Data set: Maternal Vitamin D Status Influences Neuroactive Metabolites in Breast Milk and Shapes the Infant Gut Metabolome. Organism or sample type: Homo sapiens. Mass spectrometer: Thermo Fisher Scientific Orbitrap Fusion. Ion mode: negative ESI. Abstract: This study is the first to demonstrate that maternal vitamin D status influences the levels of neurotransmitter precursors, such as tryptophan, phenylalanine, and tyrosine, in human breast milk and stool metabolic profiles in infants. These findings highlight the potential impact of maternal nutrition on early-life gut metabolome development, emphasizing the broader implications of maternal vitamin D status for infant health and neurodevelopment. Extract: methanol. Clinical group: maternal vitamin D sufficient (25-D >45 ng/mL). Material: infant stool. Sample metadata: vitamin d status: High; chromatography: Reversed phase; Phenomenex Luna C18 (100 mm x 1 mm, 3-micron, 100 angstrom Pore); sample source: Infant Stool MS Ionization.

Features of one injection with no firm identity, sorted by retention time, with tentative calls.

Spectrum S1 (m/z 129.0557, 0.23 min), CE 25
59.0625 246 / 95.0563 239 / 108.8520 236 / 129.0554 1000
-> Composition C6H9O3-; not identified further.

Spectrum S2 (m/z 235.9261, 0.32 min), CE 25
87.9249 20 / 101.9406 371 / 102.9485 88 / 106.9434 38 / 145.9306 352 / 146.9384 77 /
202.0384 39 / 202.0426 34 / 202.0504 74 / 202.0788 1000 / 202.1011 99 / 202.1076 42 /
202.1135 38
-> Reads as inorganic or metal-containing ion. Estimated probability 0.80.

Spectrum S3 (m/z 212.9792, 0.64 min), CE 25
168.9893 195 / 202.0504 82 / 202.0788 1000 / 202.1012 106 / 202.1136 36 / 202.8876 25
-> Composition C4F7O2-; not identified further. Some main peaks are unassigned, so the spectrum may be mixed.

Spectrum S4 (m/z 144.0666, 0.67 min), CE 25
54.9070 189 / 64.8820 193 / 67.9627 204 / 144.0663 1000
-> Composition C6H10NO3-; not identified further.

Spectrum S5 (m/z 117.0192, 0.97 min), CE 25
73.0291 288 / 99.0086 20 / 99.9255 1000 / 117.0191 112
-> C4H5O4-; most likely C4H6O4 as [M-H]-. No structure assigned. The spectrum may be mixed.

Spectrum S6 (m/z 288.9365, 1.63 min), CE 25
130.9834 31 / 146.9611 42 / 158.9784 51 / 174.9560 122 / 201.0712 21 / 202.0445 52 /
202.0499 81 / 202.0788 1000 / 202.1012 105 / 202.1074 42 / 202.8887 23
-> Reads as inorganic or metal-containing ion. A better scan would help confirm this. Estimated probability 0.78.

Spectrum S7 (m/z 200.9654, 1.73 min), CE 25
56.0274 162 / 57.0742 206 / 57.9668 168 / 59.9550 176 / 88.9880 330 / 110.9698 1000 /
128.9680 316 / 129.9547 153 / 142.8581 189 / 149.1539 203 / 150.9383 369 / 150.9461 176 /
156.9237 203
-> Reads as inorganic or metal-containing ion. Estimated probability 0.65.

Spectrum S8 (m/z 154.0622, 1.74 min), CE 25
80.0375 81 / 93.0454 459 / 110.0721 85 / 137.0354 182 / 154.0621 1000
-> [M-H]- of C6H9N3O2, probably histidine, NC(Cc1c[nH]cn1)C(=O)O. Likely class: Carboxylic acids and derivatives. Estimated probability 0.86.
Annotated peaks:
80.0375 C4H4N2-•
93.0454 C5H5N2- (CH3NO2 lost)
110.0721 C5H8N3- (CO2 lost)
137.0354 C6H5N2O2- (NH3 lost)
154.0621 precursor
Ranked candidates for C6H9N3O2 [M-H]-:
histidine, NC(Cc1c[nH]cn1)C(=O)O, p=0.86
not listed, p=0.14

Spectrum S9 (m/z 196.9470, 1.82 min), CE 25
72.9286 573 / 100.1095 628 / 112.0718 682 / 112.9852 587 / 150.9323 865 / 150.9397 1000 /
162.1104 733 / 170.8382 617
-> Reads as inorganic or metal-containing ion. Estimated probability 0.65.

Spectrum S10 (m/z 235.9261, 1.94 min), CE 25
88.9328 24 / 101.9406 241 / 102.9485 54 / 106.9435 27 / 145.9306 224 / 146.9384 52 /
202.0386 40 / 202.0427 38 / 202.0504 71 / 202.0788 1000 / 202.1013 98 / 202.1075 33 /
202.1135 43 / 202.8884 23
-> Reads as inorganic or metal-containing ion. Estimated probability 0.80.

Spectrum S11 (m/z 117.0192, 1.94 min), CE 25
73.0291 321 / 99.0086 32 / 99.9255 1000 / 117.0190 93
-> C4H5O4-; most likely C4H6O4 as [M-H]-. No structure assigned. The spectrum may be mixed.

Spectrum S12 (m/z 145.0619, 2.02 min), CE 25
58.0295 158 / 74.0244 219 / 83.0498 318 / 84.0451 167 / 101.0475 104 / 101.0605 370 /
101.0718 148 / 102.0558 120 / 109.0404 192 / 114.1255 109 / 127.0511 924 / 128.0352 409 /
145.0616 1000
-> [M-H]- of C5H10N2O3, probably Glutamine, NC(=O)CCC(N)C(=O)O. Likely class: Carboxylic acids and derivatives. Estimated probability 0.83.
Annotated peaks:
58.0295 C2H4NO- (C3H5NO2 lost)
74.0244 C2H4NO2- glycinate
84.0451 C4H6NO- (CH3NO2 lost)
101.0718 C4H9N2O- (CO2 lost)
102.0558 C4H8NO2- (HNCO lost)
109.0404 C5H5N2O- (2 H2O lost)
127.0511 C5H7N2O2- (H2O lost)
128.0352 C5H6NO3- (NH3 lost)
145.0616 precursor
Ranked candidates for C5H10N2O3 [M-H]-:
Glutamine, NC(=O)CCC(N)C(=O)O, p=0.83
not listed, p=0.17

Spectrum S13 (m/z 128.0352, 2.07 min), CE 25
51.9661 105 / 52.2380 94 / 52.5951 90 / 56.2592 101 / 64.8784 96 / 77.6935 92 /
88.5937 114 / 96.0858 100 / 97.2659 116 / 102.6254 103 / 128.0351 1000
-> Composition C5H6NO3-; not identified further. This ion alone may not settle the call.

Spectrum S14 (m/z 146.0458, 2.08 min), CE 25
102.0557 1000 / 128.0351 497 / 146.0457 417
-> [M-H]- of C5H9NO4, probably glutamic acid, NC(CCC(=O)O)C(=O)O. Likely class: Carboxylic acids and derivatives. A better scan would help confirm this. Estimated probability 0.89.
Annotated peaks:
102.0557 C4H8NO2- (CO2 lost)
128.0351 C5H6NO3- (H2O lost)
146.0457 precursor
Ranked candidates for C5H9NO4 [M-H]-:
glutamic acid, NC(CCC(=O)O)C(=O)O, p=0.89
not listed, p=0.11

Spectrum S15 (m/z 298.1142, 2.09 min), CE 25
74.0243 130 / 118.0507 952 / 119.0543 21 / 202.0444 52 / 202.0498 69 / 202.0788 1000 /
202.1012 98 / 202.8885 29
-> Mass differences fit C6H12O6 to 118.0507.

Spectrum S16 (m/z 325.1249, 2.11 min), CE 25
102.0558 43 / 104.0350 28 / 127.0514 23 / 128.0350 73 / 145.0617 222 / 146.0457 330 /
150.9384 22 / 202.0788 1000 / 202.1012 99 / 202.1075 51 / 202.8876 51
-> Mass differences fit C6H12O6 to 145.0617.
